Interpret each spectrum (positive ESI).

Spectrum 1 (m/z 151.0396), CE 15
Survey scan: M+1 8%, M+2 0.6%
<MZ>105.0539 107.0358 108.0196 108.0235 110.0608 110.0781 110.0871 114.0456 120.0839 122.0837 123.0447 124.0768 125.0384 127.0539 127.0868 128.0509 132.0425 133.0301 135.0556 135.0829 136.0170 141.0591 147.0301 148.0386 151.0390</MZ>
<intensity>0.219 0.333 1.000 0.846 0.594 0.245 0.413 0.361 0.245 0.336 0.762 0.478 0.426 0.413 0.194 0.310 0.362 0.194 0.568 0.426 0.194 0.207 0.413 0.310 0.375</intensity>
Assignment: Ion formula C8H7O3+; adduct and structure open. This scan alone may not settle the call. Some main peaks are unassigned, so the spectrum may be mixed. Elutes at 117 s.

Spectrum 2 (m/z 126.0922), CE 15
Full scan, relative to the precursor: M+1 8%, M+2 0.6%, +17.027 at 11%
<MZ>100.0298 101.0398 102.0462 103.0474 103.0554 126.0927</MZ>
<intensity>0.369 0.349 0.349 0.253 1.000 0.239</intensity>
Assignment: Tentative composition C7H12NO+. This scan alone may not settle the call. Some main peaks are unassigned, so the spectrum may be mixed. Elutes at 118 s.

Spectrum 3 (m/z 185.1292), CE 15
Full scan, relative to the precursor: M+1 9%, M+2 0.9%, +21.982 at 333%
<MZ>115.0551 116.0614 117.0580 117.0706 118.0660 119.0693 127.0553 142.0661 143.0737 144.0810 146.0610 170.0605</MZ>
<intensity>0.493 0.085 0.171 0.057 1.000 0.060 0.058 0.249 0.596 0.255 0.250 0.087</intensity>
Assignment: Tentative composition C9H17N2O2+. Some main peaks are unassigned, so the spectrum may be mixed. Elutes at 118 s.

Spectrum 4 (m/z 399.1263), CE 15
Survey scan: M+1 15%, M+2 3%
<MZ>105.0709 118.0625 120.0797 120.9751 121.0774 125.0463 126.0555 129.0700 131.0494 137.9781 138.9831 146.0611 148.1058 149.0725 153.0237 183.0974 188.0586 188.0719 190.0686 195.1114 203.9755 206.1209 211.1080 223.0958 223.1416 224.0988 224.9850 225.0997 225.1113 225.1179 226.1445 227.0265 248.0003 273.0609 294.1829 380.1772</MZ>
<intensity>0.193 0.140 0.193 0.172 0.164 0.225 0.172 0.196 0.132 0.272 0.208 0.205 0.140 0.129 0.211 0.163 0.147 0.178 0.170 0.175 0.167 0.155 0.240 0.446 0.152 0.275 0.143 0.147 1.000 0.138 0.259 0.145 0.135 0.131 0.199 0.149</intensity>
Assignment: Precursor loses C6H8O6 to 223.0958. Small ions: 129.0700 C10H9+, 105.0709 C8H9+. Elutes at 119 s.

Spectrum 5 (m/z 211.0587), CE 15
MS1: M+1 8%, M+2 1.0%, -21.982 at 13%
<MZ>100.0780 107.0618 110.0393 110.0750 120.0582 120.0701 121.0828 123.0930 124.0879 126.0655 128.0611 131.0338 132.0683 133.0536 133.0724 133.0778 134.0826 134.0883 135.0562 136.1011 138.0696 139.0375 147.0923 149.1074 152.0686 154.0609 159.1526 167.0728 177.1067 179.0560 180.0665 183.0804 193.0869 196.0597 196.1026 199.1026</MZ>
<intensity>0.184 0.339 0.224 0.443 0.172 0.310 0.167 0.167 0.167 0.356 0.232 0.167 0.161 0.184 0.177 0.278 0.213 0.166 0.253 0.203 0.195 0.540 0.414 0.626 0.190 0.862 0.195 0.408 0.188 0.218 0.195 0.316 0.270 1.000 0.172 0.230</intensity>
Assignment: No annotation. Elutes at 121 s.

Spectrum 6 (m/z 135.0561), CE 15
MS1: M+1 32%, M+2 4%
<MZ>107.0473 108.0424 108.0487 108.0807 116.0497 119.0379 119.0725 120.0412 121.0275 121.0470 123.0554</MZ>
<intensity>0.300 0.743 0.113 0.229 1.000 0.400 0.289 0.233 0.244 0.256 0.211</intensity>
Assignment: Unknown. Elutes at 122 s.

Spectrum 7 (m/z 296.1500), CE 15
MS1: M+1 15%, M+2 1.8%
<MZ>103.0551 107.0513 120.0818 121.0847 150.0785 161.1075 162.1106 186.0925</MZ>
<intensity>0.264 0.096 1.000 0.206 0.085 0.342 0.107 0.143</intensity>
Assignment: Tentative composition C15H22NO5+. (p = 0.64). Elutes at 122 s.
Peak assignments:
- 186.0925: C12H12NO+
- 120.0818: C8H10N+
- 103.0551: C8H7+

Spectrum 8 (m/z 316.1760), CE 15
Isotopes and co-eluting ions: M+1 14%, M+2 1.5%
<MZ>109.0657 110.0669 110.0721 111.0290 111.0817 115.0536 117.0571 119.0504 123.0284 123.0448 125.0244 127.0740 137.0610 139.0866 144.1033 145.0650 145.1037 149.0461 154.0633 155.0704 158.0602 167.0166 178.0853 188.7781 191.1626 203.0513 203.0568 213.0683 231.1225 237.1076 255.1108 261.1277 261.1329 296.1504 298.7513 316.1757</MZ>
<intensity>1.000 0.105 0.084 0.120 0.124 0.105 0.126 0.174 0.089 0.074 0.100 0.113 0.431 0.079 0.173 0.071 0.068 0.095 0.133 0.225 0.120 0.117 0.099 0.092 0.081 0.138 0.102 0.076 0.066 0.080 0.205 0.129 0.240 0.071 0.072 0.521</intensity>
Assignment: A weak lead: CAR 8:2;O2, C15H25NO6, [M+H]+. This scan alone may not settle the call. (p = 0.54). Elutes at 123 s.
Peak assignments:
- 316.1757: precursor
- 261.1329: C12H21O6+ (C3H5N lost)
- 231.1225: C11H19O5+ (C4H7NO lost)
- 203.0568: C8H11O6+
- 158.0602: C10H8NO+
- 155.0704: C8H11O3+
- 145.0650: C10H9O+
- 144.1033: C7H14NO2+
- 137.0610: C8H9O2+
- 125.0244: C6H5O3+
- 123.0448: C7H7O2+
- 123.0284: C3H7O5+
- 119.0504: C8H7O+
- 115.0536: C9H7+
- 111.0817: C7H11O+
- 111.0290: C2H7O5+
- 109.0657: C7H9O+

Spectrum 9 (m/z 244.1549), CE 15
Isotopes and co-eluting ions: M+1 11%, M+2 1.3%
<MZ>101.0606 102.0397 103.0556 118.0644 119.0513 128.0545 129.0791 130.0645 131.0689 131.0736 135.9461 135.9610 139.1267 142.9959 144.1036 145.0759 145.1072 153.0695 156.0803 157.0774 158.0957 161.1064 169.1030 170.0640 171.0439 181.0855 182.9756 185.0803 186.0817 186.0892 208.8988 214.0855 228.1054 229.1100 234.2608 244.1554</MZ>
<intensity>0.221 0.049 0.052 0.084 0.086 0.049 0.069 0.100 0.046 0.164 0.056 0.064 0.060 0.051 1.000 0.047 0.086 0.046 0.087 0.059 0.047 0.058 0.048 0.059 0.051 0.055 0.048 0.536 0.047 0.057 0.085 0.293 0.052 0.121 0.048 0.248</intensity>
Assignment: Tentative composition C12H22NO4+. Some main peaks are unassigned, so the spectrum may be mixed. Elutes at 124 s.

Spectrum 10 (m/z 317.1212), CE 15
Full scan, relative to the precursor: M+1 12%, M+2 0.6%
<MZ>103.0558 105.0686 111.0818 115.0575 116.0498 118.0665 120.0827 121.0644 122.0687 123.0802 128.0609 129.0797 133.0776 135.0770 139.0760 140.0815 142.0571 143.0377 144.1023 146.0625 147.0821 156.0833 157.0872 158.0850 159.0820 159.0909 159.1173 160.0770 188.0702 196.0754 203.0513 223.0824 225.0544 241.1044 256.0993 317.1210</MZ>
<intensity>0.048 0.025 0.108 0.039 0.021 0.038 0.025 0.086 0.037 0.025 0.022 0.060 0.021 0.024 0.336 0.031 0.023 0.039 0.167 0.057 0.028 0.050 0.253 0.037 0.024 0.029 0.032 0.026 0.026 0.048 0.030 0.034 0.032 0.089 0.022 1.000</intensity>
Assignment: Small ions: 159.1173 C12H15+, 116.0498 C8H6N+, 111.0818 C7H11O+. Elutes at 126 s.

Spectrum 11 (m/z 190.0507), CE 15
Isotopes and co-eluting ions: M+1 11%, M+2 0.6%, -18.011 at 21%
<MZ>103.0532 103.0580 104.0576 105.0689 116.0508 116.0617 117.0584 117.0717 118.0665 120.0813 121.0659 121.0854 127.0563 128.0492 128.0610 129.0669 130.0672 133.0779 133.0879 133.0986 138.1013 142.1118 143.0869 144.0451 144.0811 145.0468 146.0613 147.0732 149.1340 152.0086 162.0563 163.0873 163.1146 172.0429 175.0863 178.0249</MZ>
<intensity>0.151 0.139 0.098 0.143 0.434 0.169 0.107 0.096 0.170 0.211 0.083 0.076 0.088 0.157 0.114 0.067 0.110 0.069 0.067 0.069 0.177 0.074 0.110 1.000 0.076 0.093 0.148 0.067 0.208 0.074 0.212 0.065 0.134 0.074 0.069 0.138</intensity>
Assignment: Tentative composition C10H8NO3+. (p = 0.87). Elutes at 126 s.
Ranked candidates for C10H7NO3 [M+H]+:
- 3-Indoleglyoxylic acid, O=C(O)C(=O)c1c[nH]c2ccccc12 (10%)
- 3-formyl-1H-indole-7-carboxylic Acid, O=Cc1c[nH]c2c(C(=O)O)cccc12 (6%)
- 8-hydroxy-2-quinolinecarboxylic acid, O=C(O)c1ccc2cccc(O)c2n1 (5%)
- Kynurenic acid, O=C(O)c1cc(=O)c2ccccc2[nH]1 (4%)
- other (75%)
Peak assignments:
- 162.0563: C9H8NO2+ (CO lost)
- 146.0613: C9H8NO+ (CO2 lost)
- 144.0451: C9H6NO+ (CH2O2 lost)
- 128.0492: C9H6N+ (CH2O3 lost)
- 118.0665: C8H8N+ (C2O3 lost)
- 116.0508: C8H6N+ (C2H2O3 lost)
- 103.0532: C8H7+ (C2HNO3 lost)

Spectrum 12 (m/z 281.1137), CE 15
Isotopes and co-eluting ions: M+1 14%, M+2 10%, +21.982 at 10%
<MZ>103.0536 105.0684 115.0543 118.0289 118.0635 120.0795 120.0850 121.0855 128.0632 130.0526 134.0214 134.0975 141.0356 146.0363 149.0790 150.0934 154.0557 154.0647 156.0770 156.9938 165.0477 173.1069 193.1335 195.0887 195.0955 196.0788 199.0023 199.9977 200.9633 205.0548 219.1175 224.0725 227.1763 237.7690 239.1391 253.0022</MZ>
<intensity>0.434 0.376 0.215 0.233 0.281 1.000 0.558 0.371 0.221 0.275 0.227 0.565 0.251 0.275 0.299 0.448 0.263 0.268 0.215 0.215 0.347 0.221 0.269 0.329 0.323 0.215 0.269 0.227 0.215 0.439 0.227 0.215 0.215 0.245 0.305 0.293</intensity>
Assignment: Tentative composition C13H17N2O5+. This scan alone may not settle the call. Some main peaks are unassigned, so the spectrum may be mixed. Elutes at 127 s.

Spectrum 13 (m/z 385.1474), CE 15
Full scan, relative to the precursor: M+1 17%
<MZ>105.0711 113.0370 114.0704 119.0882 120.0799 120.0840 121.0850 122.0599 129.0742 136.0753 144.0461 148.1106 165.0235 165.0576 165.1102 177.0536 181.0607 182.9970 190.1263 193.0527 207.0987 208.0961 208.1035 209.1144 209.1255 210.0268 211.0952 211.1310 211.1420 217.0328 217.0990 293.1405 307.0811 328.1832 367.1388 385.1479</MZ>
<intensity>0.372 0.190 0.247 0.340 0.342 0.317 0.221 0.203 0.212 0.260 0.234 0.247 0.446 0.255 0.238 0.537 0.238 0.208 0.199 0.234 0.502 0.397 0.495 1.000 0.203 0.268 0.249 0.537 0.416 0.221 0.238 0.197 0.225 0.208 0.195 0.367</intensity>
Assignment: Precursor loses H2O to 367.1388, C6H8O6 to 209.1144. Small ions: 121.0850 C5H13O3+, 105.0711 C8H9+. Elutes at 128 s.

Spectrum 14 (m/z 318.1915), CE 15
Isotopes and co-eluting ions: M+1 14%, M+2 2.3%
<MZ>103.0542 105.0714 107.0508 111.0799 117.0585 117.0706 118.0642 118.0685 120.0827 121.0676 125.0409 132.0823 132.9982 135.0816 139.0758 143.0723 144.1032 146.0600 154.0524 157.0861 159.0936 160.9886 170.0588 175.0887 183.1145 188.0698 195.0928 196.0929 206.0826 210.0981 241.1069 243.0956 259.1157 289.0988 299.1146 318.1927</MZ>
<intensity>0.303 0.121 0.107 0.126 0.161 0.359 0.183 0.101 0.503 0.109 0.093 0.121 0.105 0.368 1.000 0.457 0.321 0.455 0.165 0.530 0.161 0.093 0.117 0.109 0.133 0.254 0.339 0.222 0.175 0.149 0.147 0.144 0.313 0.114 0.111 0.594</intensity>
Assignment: Probably CAR 8:1;O2, C15H27NO6, as [M+H]+. This scan alone may not settle the call. (p = 0.73). Elutes at 129 s.
Peak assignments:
- 318.1927: precursor
- 259.1157: C12H19O6+ (C3H9N lost)
- 241.1069: C12H17O5+ (C3H11NO lost)
- 210.0981: C7H16NO6+
- 170.0588: C11H8NO+
- 157.0861: C8H13O3+
- 146.0600: C9H8NO+
- 144.1032: C7H14NO2+
- 139.0758: C8H11O2+
- 135.0816: C9H11O+
- 132.0823: C9H10N+
- 118.0642: C8H8N+
- 117.0706: C9H9+
- 111.0799: C7H11O+
- 103.0542: C8H7+

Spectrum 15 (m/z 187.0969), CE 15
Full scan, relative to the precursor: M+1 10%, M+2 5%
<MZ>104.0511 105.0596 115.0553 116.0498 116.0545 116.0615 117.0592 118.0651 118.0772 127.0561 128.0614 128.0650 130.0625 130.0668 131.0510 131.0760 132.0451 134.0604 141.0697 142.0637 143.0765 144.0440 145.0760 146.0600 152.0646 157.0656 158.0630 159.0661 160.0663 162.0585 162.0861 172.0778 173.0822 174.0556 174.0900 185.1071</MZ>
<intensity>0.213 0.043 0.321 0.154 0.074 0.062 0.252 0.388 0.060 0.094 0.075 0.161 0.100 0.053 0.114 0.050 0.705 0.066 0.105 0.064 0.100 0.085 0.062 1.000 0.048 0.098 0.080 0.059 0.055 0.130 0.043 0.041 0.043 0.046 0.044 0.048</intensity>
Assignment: Tentative composition C9H15O4+. May be an in-source fragment. Some main peaks are unassigned, so the spectrum may be mixed. Elutes at 131 s.

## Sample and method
Instrument: Waters SYNAPT G2-S
